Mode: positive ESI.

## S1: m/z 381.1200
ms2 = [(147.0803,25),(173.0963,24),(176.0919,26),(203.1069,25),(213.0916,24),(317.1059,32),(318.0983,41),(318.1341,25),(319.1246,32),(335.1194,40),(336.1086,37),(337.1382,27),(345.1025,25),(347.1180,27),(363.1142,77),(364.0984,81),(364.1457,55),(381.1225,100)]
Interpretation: Mass differences fit CH2O2 + H2O to 317.1059. Eluted at 0.7 min.

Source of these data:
Source given for the study: environmental samples
MS platform: Q Exactive
Preparation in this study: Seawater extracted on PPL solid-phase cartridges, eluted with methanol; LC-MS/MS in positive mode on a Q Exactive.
Extract: PPL solid-phase extraction
Material: seawater dissolved organic matter
Method: positive mode
Dataset: Marine DOM Hawaii K-Bay Survey
